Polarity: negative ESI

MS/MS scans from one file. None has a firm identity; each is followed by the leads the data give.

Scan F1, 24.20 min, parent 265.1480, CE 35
strong (>30%): 96.9596 [HO4S-]
medium (5-30%): 196.8686
What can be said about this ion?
Likely formula C12H26O4S ([M-H]-, ion C12H25O4S-). Likely class: Organic sulfuric acids and derivatives. Estimated probability 0.71.
Structure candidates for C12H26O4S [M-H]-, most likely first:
- Dodecyl sulfate, CCCCCCCCCCCCOS(=O)(=O)O: 0.26
- 2-methylundecyl hydrogen sulfate, CCCCCCCCCC(C)COS(=O)(=O)O: 0.05
- 7-methylundecyl hydrogen sulfate, CCCCC(C)CCCCCCOS(=O)(=O)O: 0.04
- 2-butyloctyl hydrogen sulfate, CCCCCCC(CCCC)COS(=O)(=O)O: 0.04
- dodecan-4-yl hydrogen sulfate, CCCCCCCCC(CCC)OS(=O)(=O)O: 0.04
- something else: 0.57

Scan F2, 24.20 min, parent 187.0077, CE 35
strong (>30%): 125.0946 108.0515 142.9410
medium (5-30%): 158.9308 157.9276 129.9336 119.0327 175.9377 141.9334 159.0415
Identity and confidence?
The ion is C7H7O4S-. This scan alone may not settle the call. Much of the strong signal is not assigned to this ion.

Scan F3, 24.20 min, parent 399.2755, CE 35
strong (>30%): 271.2274 [C16H31O3-]
medium (5-30%): 145.0500 [C6H9O4-] 337.2745 [C21H37O3-] 381.2638 [C22H37O5-] 272.2308 330.8984
weak (<5%): 339.1996
What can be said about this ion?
Ion formula probably C22H39O6-. Estimated probability 0.74.
Structure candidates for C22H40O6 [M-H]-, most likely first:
- CCOC(=O)CC(CCCCCCCCC(C)C)OC(=O)CC(C)CC(=O)O: 0.08
- CC(C)CCCCCCCCCCC(CC(=O)O)OC(=O)CC(C)CC(=O)O: 0.05
- something else: 0.87

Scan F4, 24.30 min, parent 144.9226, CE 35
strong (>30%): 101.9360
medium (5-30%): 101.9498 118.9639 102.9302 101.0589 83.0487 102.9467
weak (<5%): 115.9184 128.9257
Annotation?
Likely inorganic or metal-containing ion. Estimated probability 0.80.

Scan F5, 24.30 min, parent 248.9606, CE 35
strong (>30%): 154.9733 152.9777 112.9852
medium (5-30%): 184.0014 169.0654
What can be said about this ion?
Likely inorganic or metal-containing ion. Estimated probability 0.80.

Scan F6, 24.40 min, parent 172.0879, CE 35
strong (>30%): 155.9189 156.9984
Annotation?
The ion is C10H10N3-. This scan alone may not settle the call. Much of the strong signal is not assigned to this ion.

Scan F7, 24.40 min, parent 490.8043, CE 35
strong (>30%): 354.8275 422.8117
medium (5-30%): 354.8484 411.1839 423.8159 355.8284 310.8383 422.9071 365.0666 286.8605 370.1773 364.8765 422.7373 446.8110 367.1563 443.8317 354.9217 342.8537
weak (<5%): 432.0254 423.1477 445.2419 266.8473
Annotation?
Likely inorganic or metal-containing ion. Estimated probability 0.80.

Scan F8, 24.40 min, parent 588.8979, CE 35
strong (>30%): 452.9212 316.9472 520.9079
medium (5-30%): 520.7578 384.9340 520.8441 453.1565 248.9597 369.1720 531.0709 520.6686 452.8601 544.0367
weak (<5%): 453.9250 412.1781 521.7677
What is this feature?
Likely inorganic or metal-containing ion. Estimated probability 0.80.

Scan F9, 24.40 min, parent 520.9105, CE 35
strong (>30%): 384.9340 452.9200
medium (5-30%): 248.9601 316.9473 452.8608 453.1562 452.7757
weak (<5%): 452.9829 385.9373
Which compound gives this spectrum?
Likely inorganic or metal-containing ion. Estimated probability 0.80.

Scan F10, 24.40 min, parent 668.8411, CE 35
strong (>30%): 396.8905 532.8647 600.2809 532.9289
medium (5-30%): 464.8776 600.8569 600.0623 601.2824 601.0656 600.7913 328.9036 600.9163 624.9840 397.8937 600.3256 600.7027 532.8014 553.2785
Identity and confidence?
Likely inorganic or metal-containing ion. Estimated probability 0.80.

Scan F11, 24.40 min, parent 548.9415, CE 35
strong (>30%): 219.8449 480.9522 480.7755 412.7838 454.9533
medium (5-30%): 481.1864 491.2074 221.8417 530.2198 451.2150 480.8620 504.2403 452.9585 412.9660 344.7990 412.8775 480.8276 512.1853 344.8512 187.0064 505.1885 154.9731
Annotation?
Likely inorganic or metal-containing ion. Estimated probability 0.80.

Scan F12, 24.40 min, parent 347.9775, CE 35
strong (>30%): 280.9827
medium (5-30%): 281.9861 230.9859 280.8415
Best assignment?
Likely inorganic or metal-containing ion. Estimated probability 0.65.

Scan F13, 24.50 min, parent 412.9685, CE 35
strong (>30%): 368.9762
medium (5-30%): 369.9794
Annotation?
Likely inorganic or metal-containing ion. Estimated probability 0.80.

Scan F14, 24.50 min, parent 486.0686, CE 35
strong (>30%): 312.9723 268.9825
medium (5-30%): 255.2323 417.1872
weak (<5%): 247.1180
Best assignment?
Likely inorganic or metal-containing ion. Estimated probability 0.80.

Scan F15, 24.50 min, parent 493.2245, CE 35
strong (>30%): 457.2023 [C29H29O5-]
medium (5-30%): 475.2127 [C29H31O6-] 458.2056 435.2203 449.2336 [C28H33O5-] 476.2159
Which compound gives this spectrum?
Ion formula probably C29H33O7-. Estimated probability 0.56.

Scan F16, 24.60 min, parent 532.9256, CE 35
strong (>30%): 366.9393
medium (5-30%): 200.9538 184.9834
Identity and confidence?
Likely inorganic or metal-containing ion. Estimated probability 0.80.

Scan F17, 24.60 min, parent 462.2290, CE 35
strong (>30%): 300.1236 [C17H18NO4-] 444.2173 [C28H30NO4-] 312.1236 [C18H18NO4-]
medium (5-30%): 462.2280 [precursor] 445.2210 313.1297 301.1268
What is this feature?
Ion formula probably C28H32NO5-. Estimated probability 0.74.
Structure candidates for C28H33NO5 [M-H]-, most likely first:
- 2,6-bis[(5-tert-butyl-2-hydroxyphenyl)methyl]-4-nitrophenol, CC(C)(C)c1ccc(O)c(Cc2cc([N+](=O)[O-])cc(Cc3cc(C(C)(C)C)ccc3O)c2O)c1: 0.17
- Cc1cc(O)c(Cc2cc([N+](=O)[O-])cc(Cc3cc(C(C)C)c(C)cc3O)c2O)cc1C(C)C: 0.09
- something else: 0.74

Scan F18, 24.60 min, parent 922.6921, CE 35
strong (>30%): 862.6682 [C51H93NO7P-] 863.6730
medium (5-30%): 875.5536 861.6558
What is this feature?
Probably PC O-44:5, C52H96NO7P, as [M+HCOO]-. Estimated probability 0.83.

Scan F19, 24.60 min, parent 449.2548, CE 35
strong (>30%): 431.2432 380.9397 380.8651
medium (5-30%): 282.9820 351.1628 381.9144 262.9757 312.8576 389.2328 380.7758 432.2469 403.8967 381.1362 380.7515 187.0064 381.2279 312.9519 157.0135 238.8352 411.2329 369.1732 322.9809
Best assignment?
Ion formula probably C25H37O7-. Much of the strong signal is not assigned to this ion.

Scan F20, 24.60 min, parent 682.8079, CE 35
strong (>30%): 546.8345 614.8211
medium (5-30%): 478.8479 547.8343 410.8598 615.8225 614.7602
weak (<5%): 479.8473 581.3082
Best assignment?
Likely inorganic or metal-containing ion. Estimated probability 0.65.

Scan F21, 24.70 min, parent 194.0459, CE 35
strong (>30%): 150.0559 [C8H8NO2-]
Annotation?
Likely formula C9H9NO4 ([M-H]-, ion C9H8NO4-). Estimated probability 0.80.
Structure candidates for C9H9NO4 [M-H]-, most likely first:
- N-Acetyl Mesalazine, CC(=O)Nc1ccc(O)c(C(=O)O)c1: 0.26
- NC(C(=O)O)c1ccc(C(=O)O)cc1: 0.05
- Salicyluric acid, O=C(O)CNC(=O)c1ccccc1O: 0.04
- something else: 0.65

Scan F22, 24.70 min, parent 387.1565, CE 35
strong (>30%): 369.1450 [C20H21N2O5-] 313.0826 [C16H13N2O5-] 387.1557 [precursor]
medium (5-30%): 341.1625 318.8740 339.1468 370.1484 340.1545 338.1396 352.1423 [C20H20N2O4-•] 311.1522 [C19H21NO3-•] 324.1237 [C19H18NO4-] 283.0846 [C16H13NO4-•] 355.1295 [C19H19N2O5-] 329.1627
weak (<5%): 337.1190 [C19H17N2O4-] 326.1393 [C19H20NO4-] 250.8868
What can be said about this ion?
Likely formula C20H24N2O6 ([M-H]-, ion C20H23N2O6-). Estimated probability 0.77.
